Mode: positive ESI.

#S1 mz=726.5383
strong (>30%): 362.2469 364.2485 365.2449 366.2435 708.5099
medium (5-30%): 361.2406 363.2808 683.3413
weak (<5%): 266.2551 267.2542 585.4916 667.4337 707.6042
Ion formula probably C41H75NO7P+. The selected precursor is its M+2 isotope peak. RT = 20.4 min

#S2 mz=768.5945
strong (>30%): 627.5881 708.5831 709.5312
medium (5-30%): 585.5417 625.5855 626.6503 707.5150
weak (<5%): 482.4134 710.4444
Composition C44H83NO7P+; not identified further. A better scan would help confirm this. RT = 20.1 min

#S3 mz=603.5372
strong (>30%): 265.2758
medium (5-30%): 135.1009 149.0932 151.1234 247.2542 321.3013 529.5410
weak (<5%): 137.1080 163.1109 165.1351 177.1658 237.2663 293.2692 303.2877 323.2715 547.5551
Composition C39H71O4+; not identified further. A better scan would help confirm this. Some main peaks are unassigned, so the spectrum may be mixed. RT = 21.1 min

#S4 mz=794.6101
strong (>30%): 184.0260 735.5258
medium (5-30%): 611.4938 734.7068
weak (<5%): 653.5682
Ion formula probably C46H85NO7P+. A better scan would help confirm this. Some main peaks are unassigned, so the spectrum may be mixed. RT = 20.2 min

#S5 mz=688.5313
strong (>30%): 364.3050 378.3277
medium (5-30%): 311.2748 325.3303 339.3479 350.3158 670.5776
Composition C38H75NO7P+; not identified further. A better scan would help confirm this. RT = 21.2 min

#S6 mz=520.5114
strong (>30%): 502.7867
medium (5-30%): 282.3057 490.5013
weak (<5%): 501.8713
Reads as inorganic or metal-containing ion. A better scan would help confirm this. Estimated probability 0.78. RT = 21.0 min

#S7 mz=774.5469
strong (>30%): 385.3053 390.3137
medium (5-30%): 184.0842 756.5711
Ion formula probably C45H77NO7P+. RT = 20.1 min

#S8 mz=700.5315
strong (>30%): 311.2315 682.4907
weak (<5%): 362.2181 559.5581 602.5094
Ion formula probably C39H75NO7P+. A better scan would help confirm this. RT = 20.3 min

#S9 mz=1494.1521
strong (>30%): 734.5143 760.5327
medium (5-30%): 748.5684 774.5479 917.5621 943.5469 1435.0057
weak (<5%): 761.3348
Ion formula probably C80H164N2NaO16P2+. This ion alone may not settle the call. Some main peaks are unassigned, so the spectrum may be mixed. RT = 20.5 min

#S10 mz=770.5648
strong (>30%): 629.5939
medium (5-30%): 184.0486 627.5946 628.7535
Ion formula probably C43H79NO8P+. The selected precursor is its M+2 isotope peak. RT = 21.3 min

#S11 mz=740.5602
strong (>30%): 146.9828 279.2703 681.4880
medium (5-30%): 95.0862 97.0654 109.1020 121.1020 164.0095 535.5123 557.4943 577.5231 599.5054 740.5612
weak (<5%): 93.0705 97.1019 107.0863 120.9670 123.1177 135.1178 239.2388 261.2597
Ion C40H80NNaO7P+, likely [M+Na]+ of C40H80NO7P; structure open. Likely class: Glycerophospholipids. Estimated probability 0.88. RT = 21.4 min.
Peak assignments: 95.0862 C7H11+; 97.0654 C6H9O+; 109.1020 C8H13+; 121.1020 C9H13+; 135.1178 C10H15+; 146.9828 C2H5NaO4P+; 164.0095 C2H8NNaO4P+; 279.2703 C19H35O+; 535.5123 C35H67O3+; 577.5231 C37H69O4+ loss of C3H11NNaO3P; 681.4880 C37H71NaO7P+ loss of C3H9N; 740.5612 C40H80NNaO7P+ precursor

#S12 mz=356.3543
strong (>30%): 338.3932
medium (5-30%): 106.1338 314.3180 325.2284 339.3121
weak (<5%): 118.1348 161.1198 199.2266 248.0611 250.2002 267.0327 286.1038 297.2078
Composition C22H46NO2+; not identified further. A better scan would help confirm this. Some main peaks are unassigned, so the spectrum may be mixed. RT = 21.4 min

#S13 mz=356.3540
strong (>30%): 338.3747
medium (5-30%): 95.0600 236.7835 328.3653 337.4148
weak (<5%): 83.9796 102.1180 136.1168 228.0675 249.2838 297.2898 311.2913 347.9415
Ion formula probably C22H46NO2+. Some main peaks are unassigned, so the spectrum may be mixed. RT = 20.3 min

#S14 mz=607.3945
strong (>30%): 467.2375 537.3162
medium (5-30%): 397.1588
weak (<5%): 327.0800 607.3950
Ion C38H56O4P+, likely [M+H]+ of C38H55O4P; structure open. Likely class: Organic phosphoric acids and derivatives. Estimated probability 0.88. RT = 20.1 min.
Peak assignments: 397.1588 C23H26O4P+; 467.2375 C28H36O4P+ loss of C10H20; 537.3162 C33H46O4P+ loss of C5H10; 607.3950 C38H56O4P+ precursor
Possible structures for C38H55O4P [M+H]+ (probability): CCC(C)(C)c1ccc(OP(=O)(Oc2ccccc2)Oc2ccc(C(C)(C)CC)cc2C(C)(C)CC)c(C(C)(C)CC)c1 (in silico): 0.10; CCC(C)(C)c1ccc(OP(=O)(Oc2ccc(C(C)(C)CC)cc2)Oc2ccc(C(C)(C)CC)cc2C(C)(C)CC)cc1 (in silico): 0.06; other: 0.84

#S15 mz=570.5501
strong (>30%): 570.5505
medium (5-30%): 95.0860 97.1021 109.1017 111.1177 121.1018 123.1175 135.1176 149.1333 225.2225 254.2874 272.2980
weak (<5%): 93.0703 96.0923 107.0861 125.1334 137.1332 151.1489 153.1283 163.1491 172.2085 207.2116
Low-mass fragments fit 163.1491 C12H19+, 153.1283 C10H17O+, 151.1489 C11H19+, 149.1333 C11H17+, 137.1332 C10H17+, 135.1176 C10H15+, 125.1334 C9H17+, 123.1175 C9H15+, 121.1018 C9H13+, 111.1177 C8H15+, 109.1017 C8H13+, 107.0861 C8H11+, 97.1021 C7H13+, 95.0860 C7H11+, 93.0703 C7H9+. RT = 20.0 min

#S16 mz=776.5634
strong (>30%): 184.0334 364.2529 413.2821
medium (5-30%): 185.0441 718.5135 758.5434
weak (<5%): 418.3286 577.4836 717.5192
Ion formula probably C45H79NO7P+. A better scan would help confirm this. RT = 21.0 min

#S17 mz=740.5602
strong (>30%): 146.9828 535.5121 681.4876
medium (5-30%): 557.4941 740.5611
A weak lead: PC O-32:1, C40H80NO7P, [M+Na]+. Estimated probability 0.55. RT = 20.0 min.
Peak assignments: 146.9828 C2H5NaO4P+; 535.5121 C35H67O3+; 557.4941 C35H66NaO3+ loss of C5H14NO4P; 681.4876 C37H71NaO7P+ loss of C3H9N; 740.5611 C40H80NNaO7P+ precursor

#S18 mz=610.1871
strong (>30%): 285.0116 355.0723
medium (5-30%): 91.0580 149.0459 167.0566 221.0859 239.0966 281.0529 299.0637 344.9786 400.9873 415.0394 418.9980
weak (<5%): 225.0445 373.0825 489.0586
Reads as siloxane background ion. Estimated probability 0.95. RT = 20.7 min

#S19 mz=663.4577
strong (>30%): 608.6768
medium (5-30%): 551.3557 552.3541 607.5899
Composition C42H64O4P+; not identified further. A better scan would help confirm this. Some main peaks are unassigned, so the spectrum may be mixed. RT = 21.4 min

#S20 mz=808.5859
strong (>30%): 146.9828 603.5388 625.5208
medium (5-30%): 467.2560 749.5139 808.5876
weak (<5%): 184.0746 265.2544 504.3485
Composition C44H84NNaO8P+; not identified further. Likely class: Glycerophospholipids. Estimated probability 0.95. RT = 20.8 min.
Peak assignments: 146.9828 C2H5NaO4P+; 265.2544 C18H33O+; 467.2560 C23H41NaO6P+; 603.5388 C39H71O4+; 749.5139 C41H75NaO8P+ loss of C3H9N; 808.5876 C44H84NNaO8P+ precursor

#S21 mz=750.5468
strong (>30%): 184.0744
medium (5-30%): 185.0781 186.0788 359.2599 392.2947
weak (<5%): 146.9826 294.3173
Ion formula probably C43H77NO7P+. Likely class: Glycerophospholipids. Estimated probability 0.82. RT = 21.0 min.
Peak assignments: 184.0744 C5H15NO4P+; 359.2599 C23H35O3+; 392.2947 C20H43NO4P+

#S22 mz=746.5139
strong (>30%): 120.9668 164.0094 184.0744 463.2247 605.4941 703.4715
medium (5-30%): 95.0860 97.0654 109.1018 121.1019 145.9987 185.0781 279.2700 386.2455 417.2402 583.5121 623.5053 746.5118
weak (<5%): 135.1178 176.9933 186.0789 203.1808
Ion formula probably C41H74NNaO7P+. Likely class: Glycerophospholipids. A better scan would help confirm this. Estimated probability 0.71. RT = 20.4 min.
Peak assignments: 95.0860 C7H11+; 97.0654 C6H9O+; 109.1018 C8H13+; 121.1019 C9H13+; 135.1178 C10H15+; 145.9987 C2H6NNaO3P+; 164.0094 C2H8NNaO4P+; 176.9933 C3H7NaO5P+; 203.1808 C15H23+; 279.2700 C19H35O+; 386.2455 C18H38NNaO4P+; 417.2402 C19H39NaO6P+; 463.2247 C23H37NaO6P+; 583.5121 C39H67O3+ loss of C2H7NNaO4P; 703.4715 C39H69NaO7P+ loss of C2H5N; 746.5118 C41H74NNaO7P+ precursor

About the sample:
Organism: Homo sapiens
Instrument: LTQ Orbitrap Velos
Study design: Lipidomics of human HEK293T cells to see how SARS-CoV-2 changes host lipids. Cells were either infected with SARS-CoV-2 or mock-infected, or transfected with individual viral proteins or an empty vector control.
This injection: material: cells; treatment: viral protein NSP7 plasmid; strain: HEK293T; time: 48 h
Data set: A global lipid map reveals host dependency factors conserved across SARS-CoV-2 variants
